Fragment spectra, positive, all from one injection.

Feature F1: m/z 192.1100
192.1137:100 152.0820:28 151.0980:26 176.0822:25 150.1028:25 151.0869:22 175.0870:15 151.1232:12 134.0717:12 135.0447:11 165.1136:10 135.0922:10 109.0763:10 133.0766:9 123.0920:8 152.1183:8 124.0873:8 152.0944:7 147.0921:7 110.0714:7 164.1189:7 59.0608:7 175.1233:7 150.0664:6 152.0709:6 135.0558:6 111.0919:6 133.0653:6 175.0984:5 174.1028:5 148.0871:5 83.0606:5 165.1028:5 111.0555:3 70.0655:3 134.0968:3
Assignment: Low-mass fragments fit 152.1183 C8H14N3+, 151.0980 C7H11N4+, 148.0871 C8H10N3+, 124.0873 C6H10N3+, 123.0920 C7H11N2+, 111.0919 C6H11N2+, 111.0555 C5H7N2O+, 110.0714 C5H8N3+, 109.0763 C6H9N2+, 83.0606 C4H7N2+, 70.0655 C4H8N+, 59.0608 C2H7N2+. Often a marker: 110.0714 (histidine immonium); isomers are possible. RT 7.7 min.

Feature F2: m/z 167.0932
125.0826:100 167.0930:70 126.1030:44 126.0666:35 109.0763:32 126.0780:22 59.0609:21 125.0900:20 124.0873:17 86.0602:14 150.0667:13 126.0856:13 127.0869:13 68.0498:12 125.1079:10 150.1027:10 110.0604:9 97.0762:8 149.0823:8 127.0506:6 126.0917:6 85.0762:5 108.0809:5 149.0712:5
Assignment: Precursor loses NH3 to 150.0667, C2H2O to 125.0826, HNCO to 124.0873. Low-mass fragments fit 149.0823 C7H9N4+, 126.0666 C5H8N3O+, 125.0826 C5H9N4+, 124.0873 C6H10N3+, 110.0604 C6H8NO+, 109.0763 C6H9N2+, 97.0762 C5H9N2+, 86.0602 C4H8NO+, 85.0762 C4H9N2+, 68.0498 C4H6N+, 59.0609 C2H7N2+. RT 7.5 min.

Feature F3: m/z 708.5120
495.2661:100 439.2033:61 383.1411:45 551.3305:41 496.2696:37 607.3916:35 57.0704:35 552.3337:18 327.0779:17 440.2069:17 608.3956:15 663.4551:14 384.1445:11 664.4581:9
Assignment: Precursor loses C2H7N to 663.4551. Low-mass fragments fit 57.0704 C4H9+. RT 7.6 min.

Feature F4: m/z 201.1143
201.1140:100[C11H13N4+ precursor] 160.0869:12[C9H10N3+ (C2H3N lost)] 128.1436:10 161.0950:8[C9H11N3+•] 184.0875:7[C11H10N3+ (NH3 lost)] 161.1076:6[C10H13N2+ (CN2 lost)] 175.0980:6[C9H11N4+ (C2H2 lost)] 59.0608:6[C2H7N2+] 161.0694:5 161.0820:4[C8H9N4+ (C3H4 lost)] 185.1078:4 174.1028:4[C10H12N3+ (HCN lost)] 178.0039:4 162.1152:4 90.9766:3 133.0762:3[C8H9N2+ (C3H4N2 lost)] 162.0902:2[C8H10N4+•] 185.0826:2[C10H9N4+ (CH4 lost)] 159.0919:2[C10H11N2+ (CH2N2 lost)] 123.0793:2[C6H9N3+•] 134.0716:2[C7H8N3+ (C4H5N lost)] 58.0655:1[C3H8N+] 101.0599:1 173.1078:1 64.9777:1 144.0811:1[C10H10N+ (CH3N3 lost)] 160.1119:1 119.0604:1[C7H7N2+ (C4H6N2 lost)] 187.1110:1 179.0929:1 120.0559:1[C6H6N3+ (C5H7N lost)] 114.0912:1 162.0789:1 100.0757:1 120.0808:1[C8H10N+ (C3H3N3 lost)] 142.0977:1
Assignment: Ion formula probably C11H13N4+. The call may need more than this one scan. Estimated probability 0.75. RT 7.7 min.

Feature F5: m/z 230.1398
230.1402:100[C12H16N5+ precursor] 189.1140:22[C10H13N4+ (C2H3N lost)] 148.0872:21[C8H10N3+ (C4H6N2 lost)] 149.0711:20 149.0823:15[C7H9N4+ (C5H7N lost)] 190.0981:11 172.0872:9[C10H10N3+ (C2H6N2 lost)] 148.9936:9 213.1136:8[C12H13N4+ (NH3 lost)] 190.1093:7[C9H12N5+ (C3H4 lost)] 184.8892:6 188.1186:6[C11H14N3+ (CH2N2 lost)] 190.0592:6 214.0979:5 173.0826:5[C9H9N4+ (C3H7N lost)] 124.0872:4[C6H10N3+] 59.0608:4[C2H7N2+] 147.0919:4[C9H11N2+ (C3H5N3 lost)] 165.9628:4 189.1026:4 214.1089:4[C11H12N5+ (CH4 lost)] 58.0656:4[C3H8N+] 203.1297:4[C11H15N4+ (HCN lost)] 190.1344:4[C11H16N3+ (CN2 lost)] 189.1393:4 107.0606:3[C6H7N2+] 190.1223:3[C10H14N4+•] 118.9495:3 212.1287:3 207.0021:3 97.1013:3[C7H13+] 213.1030:2 214.1342:2 213.1232:2 83.0857:2[C6H11+] 202.1343:1
Assignment: Ion formula probably C12H16N5+. Estimated probability 0.74. RT 7.7 min.

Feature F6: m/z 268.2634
268.2636:100[C17H34NO+ precursor] 90.9767:63 69.0702:42[C5H9+] 83.0857:35[C6H11+] 226.2531:28[C15H32N+ (C2H2O lost)] 60.0448:24[C2H6NO+] 97.1013:22[C7H13+] 111.1171:19[C8H15+] 57.0704:17[C4H9+] 71.0858:16[C5H11+] 158.9641:13 55.0547:11[C4H7+] 85.1012:8[C6H13+] 125.1327:7[C9H17+] 132.9875:6 227.2563:6 73.0287:4 139.1486:4[C10H19+] 209.2268:3[C15H29+ (C2H5NO lost)]
Assignment: Ion formula probably C17H34NO+. Estimated probability 0.80. RT 7.6 min.
Possible structures for C17H33NO [M+H]+ (probability): N-[(E)-pentadec-2-enyl]acetamide, CCCCCCCCCCCCC=CCNC(C)=O (0.37); something else (0.63)

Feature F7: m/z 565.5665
282.2793:100[C18H36NO+] 310.3106:89[C20H40NO+] 309.3265:29[C20H41N2+] 281.2954:27[C18H37N2+] 311.3140:21 283.2825:19 327.3373:19[C20H43N2O+] 299.3057:17[C18H39N2O+] 90.9767:10 226.9514:9 158.9640:8 565.5667:7[C36H73N2O2+ precursor] 328.3407:5
Assignment: [M+H]+ of C36H72N2O2; probably N-[2-(hexadecanoylamino)ethyl]octadecanamide, CCCCCCCCCCCCCCCCCC(=O)NCCNC(=O)CCCCCCCCCCCCCCC or a near isomer. Estimated probability 0.73. RT 7.7 min.
Possible structures for C36H72N2O2 [M+H]+ (probability): N-[2-(hexadecanoylamino)ethyl]octadecanamide, CCCCCCCCCCCCCCCCCC(=O)NCCNC(=O)CCCCCCCCCCCCCCC (0.73); something else (0.27)

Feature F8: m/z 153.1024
153.1024:100[C8H13N2O+ precursor] 112.0871:59 111.0918:20[C6H11N2+ (C2H2O lost)] 136.0874:19 59.0608:18[C2H7N2+ (C6H6O lost)] 95.0604:18[C5H7N2+ (C3H6O lost)] 111.0666:13 112.0759:13[C6H10NO+ (C2H3N lost)] 71.0607:9[C3H7N2+ (C5H6O lost)] 113.0711:7[C5H9N2O+ (C3H4 lost)] 109.0762:7[C6H9N2+ (C2H4O lost)] 110.0840:6 135.0920:6[C8H11N2+ (H2O lost)] 113.1075:6 70.0654:6[C4H8N+ (C4H5NO lost)] 89.0020:5 83.0605:5[C4H7N2+ (C4H6O lost)] 126.0664:4 98.0072:4 125.0826:4 96.0807:3[C6H10N+ (C2H3NO lost)] 94.0651:3[C6H8N+ (C2H5NO lost)] 95.0492:3[C6H7O+ (C2H6N2 lost)] 112.1122:3 112.0506:3 111.0556:3[C5H7N2O+ (C3H6 lost)] 136.0761:3[C8H10NO+ (NH3 lost)] 85.0762:3[C4H9N2+ (C4H4O lost)] 112.0179:3 110.0714:2 56.0499:2 108.0808:2 84.0809:2 72.0810:2 125.0713:2 97.0761:2
Assignment: Ion formula probably C8H13N2O+. Estimated probability 0.76. RT 7.7 min.

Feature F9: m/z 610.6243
310.3108:100[C20H40NO+] 282.2794:97[C18H36NO+] 281.2953:26[C18H37N2+] 309.3266:26[C20H41N2+] 299.3058:20[C18H39N2O+] 327.3371:17[C20H43N2O+] 91.0574:16 283.2826:15 565.5681:15[C36H73N2O2+ (C2H7N lost)] 311.3143:14 355.0704:10 164.9208:6 239.0945:5 285.0097:5 74.0967:3 566.5699:3
Assignment: Ion formula probably C38H80N3O2+. This ion alone may not settle the call. Estimated probability 0.73. RT 7.6 min.

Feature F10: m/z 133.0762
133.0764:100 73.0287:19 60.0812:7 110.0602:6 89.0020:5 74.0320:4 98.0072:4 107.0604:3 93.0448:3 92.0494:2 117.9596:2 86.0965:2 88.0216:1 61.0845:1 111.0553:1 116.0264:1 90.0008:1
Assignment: The ion is C8H9N2+. This ion alone may not settle the call. RT 7.7 min.

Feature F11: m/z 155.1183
155.1181:100[C8H15N2O+ precursor] 113.1075:97[C6H13N2+ (C2H2O lost)] 109.0763:83[C6H9N2+ (C2H6O lost)] 58.0656:76[C3H8N+ (C5H7NO lost)] 59.0609:60[C2H7N2+ (C6H8O lost)] 96.0808:40[C6H10N+ (C2H5NO lost)] 114.0916:28[C6H12NO+ (C2H3N lost)] 113.0711:26[C5H9N2O+ (C3H6 lost)] 97.0649:19[C6H9O+ (C2H6N2 lost)] 72.0811:19[C4H10N+ (C4H5NO lost)] 56.0500:17[C3H6N+ (C5H9NO lost)] 114.0666:17 98.0602:15[C5H8NO+ (C3H7N lost)] 95.0605:14[C5H7N2+ (C3H8O lost)] 71.0607:14[C3H7N2+ (C5H8O lost)] 97.0762:12[C5H9N2+ (C3H6O lost)] 110.0796:8 113.0822:7 138.0556:6 60.0449:6[C2H6NO+ (C6H9N lost)] 83.0493:6[C5H7O+ (C3H8N2 lost)] 112.0871:6 70.0655:5[C4H8N+ (C4H7NO lost)] 73.0764:5[C3H9N2+ (C5H6O lost)] 55.0547:5[C4H7+] 137.0911:4 114.1111:4 114.0553:4 71.0130:4 96.0446:4 69.0703:4 85.0761:4 98.0962:3 97.0840:3 114.1280:3 83.0606:3
Assignment: Ion C8H15N2O+, likely [M+H]+ of C8H14N2O; structure open. Estimated probability 0.76. RT 7.6 min.

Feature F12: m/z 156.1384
58.0656:100[C3H8N+ (C6H10O lost)] 59.0608:68 156.1384:50[C9H18NO+ precursor] 98.0602:47[C5H8NO+ (C4H10 lost)] 115.0868:41 97.0761:30 115.1231:27 56.0500:21[C3H6N+] 60.0448:15[C2H6NO+ (C7H12 lost)] 70.0655:13[C4H8N+ (C5H10O lost)] 74.0603:13[C3H8NO+ (C6H10 lost)] 71.0607:13 83.0492:12[C5H7O+ (C4H11N lost)] 72.0811:10[C4H10N+ (C5H8O lost)] 114.0664:10 114.1281:10[C7H16N+ (C2H2O lost)] 97.0650:10[C6H9O+ (C3H9N lost)] 85.0761:9 99.0441:9 98.0965:9[C6H12N+ (C3H6O lost)] 139.0872:9 110.0796:8 87.0918:8 55.0547:8[C4H7+] 111.0919:8 99.0554:7 113.1075:7 114.1109:7 101.0711:7 139.0693:6 112.0758:6[C6H10NO+ (C3H8 lost)] 73.0763:6 116.1073:6[C6H14NO+ (C3H4 lost)] 113.0711:6 97.1014:6[C7H13+ (C2H5NO lost)] 85.0397:5
Assignment: Ion C9H18NO+, likely [M+H]+ of C9H17NO; structure open. Estimated probability 0.80. RT 7.7 min.
Possible structures for C9H17NO [M+H]+ (probability): Triacetonamine, CC1(C)CC(=O)CC(C)(C)N1 (0.36); 3-methyl-N-(2-methylpropyl)but-2-enamide, CC(C)=CC(=O)NCC(C)C (0.06); something else (0.58)

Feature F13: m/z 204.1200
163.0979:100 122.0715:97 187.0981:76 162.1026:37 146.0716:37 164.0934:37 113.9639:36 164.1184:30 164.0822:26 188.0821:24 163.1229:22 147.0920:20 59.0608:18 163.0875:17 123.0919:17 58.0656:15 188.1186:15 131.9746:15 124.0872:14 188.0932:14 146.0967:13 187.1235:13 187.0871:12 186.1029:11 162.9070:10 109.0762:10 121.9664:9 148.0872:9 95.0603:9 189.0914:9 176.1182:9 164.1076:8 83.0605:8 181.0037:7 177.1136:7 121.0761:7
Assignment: Low-mass fragments fit 95.0603 C5H7N2+. RT 7.7 min.

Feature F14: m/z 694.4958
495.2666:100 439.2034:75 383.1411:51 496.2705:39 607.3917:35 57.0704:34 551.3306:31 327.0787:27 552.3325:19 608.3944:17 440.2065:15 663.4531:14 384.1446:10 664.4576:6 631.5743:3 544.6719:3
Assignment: Precursor loses CH5N to 663.4531. Low-mass fragments fit 57.0704 C4H9+. Tentative formulas, best first: C43H69NO4P+, score 0.15. RT 7.6 min.

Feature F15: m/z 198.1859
90.9767:100 74.0967:65[C4H12N+] 198.1860:48[C12H24NO+ precursor] 156.1748:43[C10H22N+ (C2H2O lost)] 83.0857:42[C6H11+] 158.1541:22[C9H20NO+ (C3H4 lost)] 100.0758:21[C5H10NO+ (C7H14 lost)] 60.0448:19[C2H6NO+] 69.0702:16[C5H9+] 91.0543:16[C7H7+] 97.1014:14[C7H13+] 139.1487:13[C10H19+ (C2H5NO lost)] 59.0608:10 64.9778:9 158.9642:8 97.0762:8 139.0869:7 55.0547:7[C4H7+] 62.9821:4
Assignment: Ion formula probably C12H24NO+. Estimated probability 0.58. RT 7.7 min.

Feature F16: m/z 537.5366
282.2794:100[C18H36NO+] 281.2953:31[C18H37N2+] 299.3059:21[C18H39N2O+] 283.2827:18 300.3098:5 537.5376:3[C34H69N2O2+ precursor]
Assignment: [M+H]+ of C34H68N2O2; a weak lead is N-[2-(hexadecanoylamino)ethyl]hexadecanamide, CCCCCCCCCCCCCCCC(=O)NCCNC(=O)CCCCCCCCCCCCCCC or something close to it. Class: Fatty Acyls. Estimated probability 0.68. RT 7.6 min.
Possible structures for C34H68N2O2 [M+H]+ (probability): N-[2-(hexadecanoylamino)ethyl]hexadecanamide, CCCCCCCCCCCCCCCC(=O)NCCNC(=O)CCCCCCCCCCCCCCC (0.68); something else (0.32)

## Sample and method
Source: Mus musculus
Mass spectrometer: Q Exactive
Study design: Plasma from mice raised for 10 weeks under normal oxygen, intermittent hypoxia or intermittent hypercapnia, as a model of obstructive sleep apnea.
Time: 10 weeks
Material: blood plasma
Data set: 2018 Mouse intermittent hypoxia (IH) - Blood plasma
